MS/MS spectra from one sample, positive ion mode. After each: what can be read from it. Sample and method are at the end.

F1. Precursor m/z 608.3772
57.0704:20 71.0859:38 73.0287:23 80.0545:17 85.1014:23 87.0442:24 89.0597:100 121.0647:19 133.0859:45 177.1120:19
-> By mass alone: 133.0859 C6H13O3+, 121.0647 C8H9O+, 89.0597 C4H9O2+, 87.0442 C4H7O2+, 85.1014 C6H13+, 73.0287 C3H5O2+, 71.0859 C5H11+. Possible markers: 133.0859 (polyethylene glycol unit), 89.0597 (polyethylene glycol unit). Candidate ion formulas, none certain: C31H55NNaO9+ 0.09; C33H54NO9+ 0.08. RT 392 s.

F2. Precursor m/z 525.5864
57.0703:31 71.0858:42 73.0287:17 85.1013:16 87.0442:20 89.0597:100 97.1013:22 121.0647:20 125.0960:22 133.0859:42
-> By mass alone: 133.0859 C6H13O3+, 125.0960 C8H13O+, 121.0647 C8H9O+, 97.1013 C7H13+, 89.0597 C4H9O2+, 87.0442 C4H7O2+, 85.1013 C6H13+, 73.0287 C3H5O2+, 71.0858 C5H11+, 57.0703 C4H9+. Possible markers: 133.0859 (polyethylene glycol unit), 89.0597 (polyethylene glycol unit). RT 389 s.

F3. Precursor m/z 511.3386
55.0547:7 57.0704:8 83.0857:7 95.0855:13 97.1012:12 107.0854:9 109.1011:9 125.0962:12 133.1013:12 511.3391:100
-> Best ion formula, uncertain: C30H48NaO5+. Another ion of the same compound would help confirm this. Estimated probability 0.77. RT 358 s.
Annotated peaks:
- 511.3391 = precursor
- 133.1013 = C10H13+
- 125.0962 = C8H13O+
- 109.1011 = C8H13+
- 107.0854 = C8H11+
- 97.1012 = C7H13+
- 95.0855 = C7H11+
- 83.0857 = C6H11+
- 57.0704 = C4H9+
- 55.0547 = C4H7+

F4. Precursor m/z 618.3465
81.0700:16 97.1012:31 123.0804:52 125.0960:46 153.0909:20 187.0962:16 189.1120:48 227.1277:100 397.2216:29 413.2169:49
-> By mass alone: 153.0909 C9H13O2+, 125.0960 C8H13O+, 123.0804 C8H11O+, 97.1012 C7H13+, 81.0700 C6H9+. Candidate ion formulas, none certain: C30H52NO12+ 0.19. RT 329 s.

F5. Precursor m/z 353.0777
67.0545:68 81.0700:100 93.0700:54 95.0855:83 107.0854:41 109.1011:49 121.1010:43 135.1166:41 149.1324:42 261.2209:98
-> By mass alone: 149.1324 C11H17+, 135.1166 C10H15+, 121.1010 C9H13+, 109.1011 C8H13+, 107.0854 C8H11+, 95.0855 C7H11+, 93.0700 C7H9+, 81.0700 C6H9+, 67.0545 C5H7+. RT 351 s.

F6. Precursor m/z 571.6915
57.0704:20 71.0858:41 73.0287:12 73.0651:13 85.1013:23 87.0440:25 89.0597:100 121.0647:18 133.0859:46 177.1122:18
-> By mass alone: 133.0859 C6H13O3+, 121.0647 C8H9O+, 89.0597 C4H9O2+, 87.0440 C4H7O2+, 85.1013 C6H13+, 73.0651 C4H9O+, 73.0287 C3H5O2+, 71.0858 C5H11+, 57.0704 C4H9+. Possible markers: 133.0859 (polyethylene glycol unit), 89.0597 (polyethylene glycol unit). RT 392 s.

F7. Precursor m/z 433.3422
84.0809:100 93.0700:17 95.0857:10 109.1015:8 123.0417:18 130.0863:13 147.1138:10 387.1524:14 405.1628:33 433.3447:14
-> Tentatively the lipid FA 20:4 amide of lysine (C26H44N2O3, [M+H]+). Estimated probability 0.64. RT 364 s.
Annotated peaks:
- 433.3447 = precursor
- 130.0863 = C6H12NO2+
- 109.1015 = C8H13+
- 95.0857 = C7H11+
- 93.0700 = C7H9+
- 84.0809 = C5H10N+

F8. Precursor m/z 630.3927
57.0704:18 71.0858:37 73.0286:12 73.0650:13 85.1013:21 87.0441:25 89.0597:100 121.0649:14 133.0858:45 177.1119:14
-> By mass alone: 133.0858 C6H13O3+, 121.0649 C8H9O+, 89.0597 C4H9O2+, 87.0441 C4H7O2+, 85.1013 C6H13+, 73.0650 C4H9O+, 73.0286 C3H5O2+, 71.0858 C5H11+. Possible markers: 133.0858 (polyethylene glycol unit), 89.0597 (polyethylene glycol unit). RT 390 s.

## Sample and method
Source given for the study: environmental samples
Instrument: Q Exactive
Sample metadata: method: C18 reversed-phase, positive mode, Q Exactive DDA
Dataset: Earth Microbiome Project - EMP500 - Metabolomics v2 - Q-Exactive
